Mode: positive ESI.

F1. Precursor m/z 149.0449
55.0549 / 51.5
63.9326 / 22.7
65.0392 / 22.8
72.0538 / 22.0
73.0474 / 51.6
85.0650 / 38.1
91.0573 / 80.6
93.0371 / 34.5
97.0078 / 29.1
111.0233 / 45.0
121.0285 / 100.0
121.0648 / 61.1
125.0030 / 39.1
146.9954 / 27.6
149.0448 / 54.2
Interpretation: No confident match or formula. tR 0.3 min.

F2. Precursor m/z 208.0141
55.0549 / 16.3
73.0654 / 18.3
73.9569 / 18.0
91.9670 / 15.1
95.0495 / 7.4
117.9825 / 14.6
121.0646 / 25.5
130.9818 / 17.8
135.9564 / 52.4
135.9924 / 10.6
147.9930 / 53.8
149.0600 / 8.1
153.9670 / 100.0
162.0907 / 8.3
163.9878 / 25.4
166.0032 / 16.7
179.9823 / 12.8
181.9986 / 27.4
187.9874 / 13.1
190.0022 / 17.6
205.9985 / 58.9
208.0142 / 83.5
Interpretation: Neutral losses: C2H4 to 179.9823, C2H2O to 166.0032, C2H4O2 to 147.9930. tR 0.3 min.

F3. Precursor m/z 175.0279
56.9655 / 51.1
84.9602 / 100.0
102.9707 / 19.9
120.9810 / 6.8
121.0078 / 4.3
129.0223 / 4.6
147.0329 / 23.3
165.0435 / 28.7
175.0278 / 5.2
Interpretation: Reads as calcium adduct ion (CaC5H11O4+). (p = 0.69). tR 0.3 min.

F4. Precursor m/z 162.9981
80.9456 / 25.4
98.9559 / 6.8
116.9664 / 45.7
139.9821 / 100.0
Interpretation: Reads as inorganic or metal-containing ion. (p = 0.80). tR 0.2 min.

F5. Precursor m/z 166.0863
108.0448 / 4.4 [C6H6NO+]
120.0809 / 40.1 [C8H10N+ phenylalanine immonium]
122.0601 / 4.0 [C7H8NO+]
123.0679 / 4.8 [C7H9NO+•]
148.0757 / 10.5 [C9H10NO+]
166.0861 / 100.0 [C9H12NO2+ precursor]
Interpretation: [M+H]+ of C9H11NO2, probably Phenylalanine, NC(Cc1ccccc1)C(=O)O. (p = 0.74). tR 0.3 min.
Candidates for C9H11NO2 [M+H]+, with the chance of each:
- Phenylalanine, NC(Cc1ccccc1)C(=O)O 74%
- something else 26%

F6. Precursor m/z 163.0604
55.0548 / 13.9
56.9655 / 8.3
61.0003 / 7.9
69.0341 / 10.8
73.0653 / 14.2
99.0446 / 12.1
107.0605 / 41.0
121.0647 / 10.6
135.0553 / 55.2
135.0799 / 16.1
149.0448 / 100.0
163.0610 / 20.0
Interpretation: Reads as siloxane background ion. A better scan would help confirm this. (p = 0.93). tR 0.3 min.

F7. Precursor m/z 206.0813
73.9565 / 7.4
81.0343 / 4.8 [C5H5O+]
88.0217 / 9.0
109.0525 / 5.4
116.0529 / 20.4
117.9823 / 7.2
122.0239 / 11.6 [C6H4NO2+]
132.0804 / 6.0 [C9H10N+]
135.9928 / 5.6
136.0616 / 8.0
136.0755 / 7.6 [C8H10NO+]
153.9669 / 6.5
159.0681 / 8.2 [C10H9NO+•]
160.0758 / 18.3 [C10H10NO+]
163.0990 / 5.1
163.9882 / 14.0
165.9660 / 4.4
178.0857 / 10.0 [C10H12NO2+]
181.9991 / 17.7
188.0706 / 73.6 [C11H10NO2+]
188.1062 / 9.6
206.0818 / 100.0 [C11H12NO3+ precursor]
Interpretation: Likely formula C11H11NO3 ([M+H]+, ion C11H12NO3+). (p = 0.75). tR 0.3 min.

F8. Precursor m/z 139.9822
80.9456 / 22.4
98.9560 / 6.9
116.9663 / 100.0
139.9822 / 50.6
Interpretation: Reads as inorganic or metal-containing ion. (p = 0.80). tR 0.2 min.

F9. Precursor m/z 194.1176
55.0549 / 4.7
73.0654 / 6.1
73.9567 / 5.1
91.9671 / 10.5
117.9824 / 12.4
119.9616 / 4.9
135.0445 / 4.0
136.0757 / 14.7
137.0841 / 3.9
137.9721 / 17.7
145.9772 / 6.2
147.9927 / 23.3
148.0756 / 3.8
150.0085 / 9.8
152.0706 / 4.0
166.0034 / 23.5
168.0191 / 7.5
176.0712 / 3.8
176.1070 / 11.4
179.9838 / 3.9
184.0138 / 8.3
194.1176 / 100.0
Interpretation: Best ion formula, uncertain: C11H16NO2+. tR 0.3 min.

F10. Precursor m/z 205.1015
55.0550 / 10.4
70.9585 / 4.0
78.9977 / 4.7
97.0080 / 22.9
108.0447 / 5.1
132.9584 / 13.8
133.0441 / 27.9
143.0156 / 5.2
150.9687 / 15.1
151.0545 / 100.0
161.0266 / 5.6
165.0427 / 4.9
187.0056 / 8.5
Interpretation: Ranked ion formulas (unconfirmed): C16H13+ (score 0.17, explains 18%). tR 0.4 min.

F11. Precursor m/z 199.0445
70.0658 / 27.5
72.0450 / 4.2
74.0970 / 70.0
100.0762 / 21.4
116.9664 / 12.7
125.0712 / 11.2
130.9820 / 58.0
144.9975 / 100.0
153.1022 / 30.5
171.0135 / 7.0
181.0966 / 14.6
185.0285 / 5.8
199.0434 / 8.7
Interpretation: Neutral losses: C5H8 to 130.9820. tR 0.4 min.

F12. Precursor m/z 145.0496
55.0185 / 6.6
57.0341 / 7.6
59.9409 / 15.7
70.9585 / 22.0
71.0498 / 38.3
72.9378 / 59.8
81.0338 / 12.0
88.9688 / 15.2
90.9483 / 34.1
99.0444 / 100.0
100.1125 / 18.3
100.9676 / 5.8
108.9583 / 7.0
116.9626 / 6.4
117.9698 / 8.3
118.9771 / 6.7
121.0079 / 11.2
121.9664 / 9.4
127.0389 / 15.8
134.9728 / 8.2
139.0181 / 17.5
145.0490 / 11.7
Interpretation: The ion is C6H9O4+. Possibly formed in the source. Some main peaks are unassigned, so the spectrum may be mixed. tR 0.4 min.

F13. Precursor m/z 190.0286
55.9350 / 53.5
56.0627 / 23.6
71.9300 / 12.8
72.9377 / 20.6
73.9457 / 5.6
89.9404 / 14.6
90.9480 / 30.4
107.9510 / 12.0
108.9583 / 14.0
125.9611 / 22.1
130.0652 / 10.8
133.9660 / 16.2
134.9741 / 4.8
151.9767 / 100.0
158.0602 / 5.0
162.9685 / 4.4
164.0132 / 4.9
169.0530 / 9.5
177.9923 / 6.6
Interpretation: Reads as inorganic or metal-containing ion. (p = 0.80). tR 0.4 min.

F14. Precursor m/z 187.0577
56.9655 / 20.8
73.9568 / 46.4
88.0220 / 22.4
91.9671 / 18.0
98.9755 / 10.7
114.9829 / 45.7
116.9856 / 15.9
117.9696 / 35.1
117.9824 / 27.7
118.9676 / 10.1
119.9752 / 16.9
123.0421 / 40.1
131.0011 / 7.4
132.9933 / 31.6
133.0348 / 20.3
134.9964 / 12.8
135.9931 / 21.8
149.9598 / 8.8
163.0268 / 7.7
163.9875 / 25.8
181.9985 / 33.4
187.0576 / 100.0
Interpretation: Neutral losses: CH2O2 + H2O to 123.0421. tR 0.3 min.

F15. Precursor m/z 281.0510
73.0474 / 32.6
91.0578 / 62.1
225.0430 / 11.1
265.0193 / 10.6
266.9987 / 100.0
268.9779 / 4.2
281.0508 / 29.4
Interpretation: Reads as siloxane background ion. (p = 0.95). tR 0.2 min.

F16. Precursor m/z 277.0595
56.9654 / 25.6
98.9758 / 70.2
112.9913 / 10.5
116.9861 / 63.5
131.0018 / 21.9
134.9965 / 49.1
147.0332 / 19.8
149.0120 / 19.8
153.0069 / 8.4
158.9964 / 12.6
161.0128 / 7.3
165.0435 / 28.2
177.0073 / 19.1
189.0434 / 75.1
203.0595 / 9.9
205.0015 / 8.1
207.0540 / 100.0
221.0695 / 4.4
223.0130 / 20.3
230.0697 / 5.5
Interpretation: Reads as calcium adduct ion (CaC9H17O7+). (p = 0.93). tR 0.3 min.

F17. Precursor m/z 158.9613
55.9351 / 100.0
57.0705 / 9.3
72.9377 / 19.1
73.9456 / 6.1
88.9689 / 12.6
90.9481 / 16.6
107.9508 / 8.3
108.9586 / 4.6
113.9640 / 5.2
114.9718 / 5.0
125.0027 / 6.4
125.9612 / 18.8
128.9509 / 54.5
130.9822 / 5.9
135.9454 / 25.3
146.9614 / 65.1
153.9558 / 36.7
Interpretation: Reads as inorganic or metal-containing ion. (p = 0.80). tR 0.2 min.

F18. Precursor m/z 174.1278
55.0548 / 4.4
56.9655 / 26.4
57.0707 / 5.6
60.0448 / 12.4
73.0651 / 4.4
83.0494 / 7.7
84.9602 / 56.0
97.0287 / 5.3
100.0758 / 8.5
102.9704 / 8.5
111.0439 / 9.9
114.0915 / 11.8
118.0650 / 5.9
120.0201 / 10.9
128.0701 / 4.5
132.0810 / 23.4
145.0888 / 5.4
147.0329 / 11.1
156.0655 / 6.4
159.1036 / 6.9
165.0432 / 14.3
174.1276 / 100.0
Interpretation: Best ion formula, uncertain: C12H16N+. tR 0.3 min.

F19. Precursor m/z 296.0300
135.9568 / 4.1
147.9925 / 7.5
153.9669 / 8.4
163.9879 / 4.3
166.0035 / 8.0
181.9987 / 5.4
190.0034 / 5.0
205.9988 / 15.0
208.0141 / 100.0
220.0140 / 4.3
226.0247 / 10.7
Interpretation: Ranked ion formulas (unconfirmed): C7H16KNO7P+ (score 0.12, explains 84%). tR 0.3 min.

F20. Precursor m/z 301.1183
185.0708 / 10.6 [C11H9N2O+]
211.0864 / 28.6 [C13H11N2O+]
213.0656 / 4.3 [C12H9N2O2+]
235.0864 / 4.9 [C15H11N2O+]
239.0811 / 27.2 [C14H11N2O2+]
247.0863 / 8.2 [C16H11N2O+]
265.0968 / 6.6 [C16H13N2O2+]
283.1072 / 100.0 [C16H15N2O3+]
301.1180 / 4.4 [C16H17N2O4+ precursor]
Interpretation: Tentatively 3,4,5-trihydroxy-1-(9H-pyrido[3,4-b]indol-1-yl)pentan-1-one, O=C(CC(O)C(O)CO)c1nccc2c1[nH]c1ccccc12 (C16H16N2O4, [M+H]+). Likely class: Harmala alkaloids. (p = 0.64). tR 0.3 min.
Candidates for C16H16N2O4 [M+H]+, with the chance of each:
- 3,4,5-trihydroxy-1-(9H-pyrido[3,4-b]indol-1-yl)pentan-1-one, O=C(CC(O)C(O)CO)c1nccc2c1[nH]c1ccccc12 64%
- 3,4,5-trihydroxy-2-(9H-pyrido[3,4-b]indol-1-yl)pentanal, O=CC(c1nccc2c1[nH]c1ccccc12)C(O)C(O)CO 3%
- something else 33%

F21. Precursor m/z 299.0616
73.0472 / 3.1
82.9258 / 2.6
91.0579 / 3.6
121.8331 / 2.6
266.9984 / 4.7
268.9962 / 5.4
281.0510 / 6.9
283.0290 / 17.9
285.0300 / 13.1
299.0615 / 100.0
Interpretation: Reads as metal adduct ion. (p = 0.52). tR 0.1 min.

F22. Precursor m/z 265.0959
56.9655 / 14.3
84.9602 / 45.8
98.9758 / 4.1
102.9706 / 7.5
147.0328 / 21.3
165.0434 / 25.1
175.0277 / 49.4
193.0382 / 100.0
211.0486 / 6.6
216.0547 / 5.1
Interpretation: Reads as calcium adduct ion (CaC9H21O6+). (p = 0.94). tR 0.3 min.

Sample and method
The study covers: Botrytis cinerea, Bacillus subtilis
Mass spectrometer: Q Exactive HF
Preparation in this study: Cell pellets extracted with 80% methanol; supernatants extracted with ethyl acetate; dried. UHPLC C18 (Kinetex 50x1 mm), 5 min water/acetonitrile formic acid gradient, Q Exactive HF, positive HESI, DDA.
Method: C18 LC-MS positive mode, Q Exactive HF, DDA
Title: Botrytis-Bacillus - Interaction
